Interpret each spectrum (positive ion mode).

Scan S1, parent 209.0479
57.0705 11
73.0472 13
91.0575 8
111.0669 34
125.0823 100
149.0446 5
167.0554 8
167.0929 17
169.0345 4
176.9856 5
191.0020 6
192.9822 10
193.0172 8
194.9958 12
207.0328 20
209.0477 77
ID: Likely siloxane background ion. This scan alone may not settle the call. RT 3 s.

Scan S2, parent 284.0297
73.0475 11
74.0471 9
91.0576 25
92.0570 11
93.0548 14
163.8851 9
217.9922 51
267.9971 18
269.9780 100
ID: Likely inorganic or metal-containing ion. This scan alone may not settle the call. RT 5 s.

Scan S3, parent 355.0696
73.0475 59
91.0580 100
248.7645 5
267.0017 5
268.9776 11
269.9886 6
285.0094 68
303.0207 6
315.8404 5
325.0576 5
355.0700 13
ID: Likely siloxane background ion. RT 5 s.

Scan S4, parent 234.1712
57.0706 23 C4H9+
95.0609 11 C5H7N2+
96.0557 6 C4H6N3+
120.0556 7 C6H6N3+
137.0823 73 C6H9N4+
161.0823 100 C8H9N4+
178.1092 32 C8H12N5+
193.1451 10 C10H17N4+
211.0274 31
227.0219 51
234.1720 22 C12H20N5+ (precursor)
ID: Likely formula C12H19N5 ([M+H]+, ion C12H20N5+). RT 5 s.

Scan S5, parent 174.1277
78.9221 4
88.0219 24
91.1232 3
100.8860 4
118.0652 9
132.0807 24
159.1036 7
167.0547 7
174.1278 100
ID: The ion is C12H16N+. This scan alone may not settle the call. RT 6 s.

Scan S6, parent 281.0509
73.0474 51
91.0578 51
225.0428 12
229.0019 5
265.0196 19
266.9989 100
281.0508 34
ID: Likely siloxane background ion. RT 8 s.

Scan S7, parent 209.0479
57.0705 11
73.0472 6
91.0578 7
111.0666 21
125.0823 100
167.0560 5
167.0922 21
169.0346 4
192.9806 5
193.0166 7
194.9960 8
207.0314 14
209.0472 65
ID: Likely siloxane background ion. This scan alone may not settle the call. RT 9 s.

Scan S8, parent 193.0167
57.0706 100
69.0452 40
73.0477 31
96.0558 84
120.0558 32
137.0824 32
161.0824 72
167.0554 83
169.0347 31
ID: Probably not a sample metabolite as such: magnesium adduct ion, MgC8H9O2S+. This scan alone may not settle the call. RT 10 s.

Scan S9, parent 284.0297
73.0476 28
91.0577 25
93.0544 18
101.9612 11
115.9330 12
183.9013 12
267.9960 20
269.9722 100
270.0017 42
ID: Likely inorganic or metal-containing ion. This scan alone may not settle the call. RT 10 s.

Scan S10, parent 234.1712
57.0707 24 C4H9+
95.0609 19 C5H7N2+
120.0557 8 C6H6N3+
137.0823 78 C6H9N4+
161.0823 100 C8H9N4+
178.1088 30 C8H12N5+
179.0928 7
211.0277 18
227.0215 38
234.1704 14 C12H20N5+ (precursor)
ID: Likely formula C12H19N5 ([M+H]+, ion C12H20N5+). RT 11 s.

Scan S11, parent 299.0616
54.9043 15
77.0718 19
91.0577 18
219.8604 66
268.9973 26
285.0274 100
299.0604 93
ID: Likely inorganic or metal-containing ion. This scan alone may not settle the call. RT 13 s.

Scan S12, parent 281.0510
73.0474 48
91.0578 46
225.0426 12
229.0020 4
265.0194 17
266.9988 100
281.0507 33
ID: Likely siloxane background ion. RT 14 s.

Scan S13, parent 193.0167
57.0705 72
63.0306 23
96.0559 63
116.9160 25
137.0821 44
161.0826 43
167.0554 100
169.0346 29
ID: Likely siloxane background ion. This scan alone may not settle the call. RT 16 s.

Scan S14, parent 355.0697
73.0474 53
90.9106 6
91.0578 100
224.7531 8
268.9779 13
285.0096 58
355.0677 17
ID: Likely siloxane background ion. RT 17 s.

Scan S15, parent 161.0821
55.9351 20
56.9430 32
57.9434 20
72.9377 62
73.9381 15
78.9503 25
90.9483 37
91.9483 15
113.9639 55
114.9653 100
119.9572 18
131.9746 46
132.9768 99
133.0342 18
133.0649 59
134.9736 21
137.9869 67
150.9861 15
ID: The ion is C8H9N4+. This scan alone may not settle the call. Some main peaks are unassigned, so the spectrum may be mixed. RT 18 s.

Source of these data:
Source given for the study: environmental samples
Acquired on: Q Exactive
Study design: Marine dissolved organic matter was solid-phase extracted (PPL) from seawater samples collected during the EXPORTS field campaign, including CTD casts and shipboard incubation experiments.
Setting: shipboard incubation experiment
Material: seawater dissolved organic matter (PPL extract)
Method: LC-MS/MS positive mode, Q Exactive
Data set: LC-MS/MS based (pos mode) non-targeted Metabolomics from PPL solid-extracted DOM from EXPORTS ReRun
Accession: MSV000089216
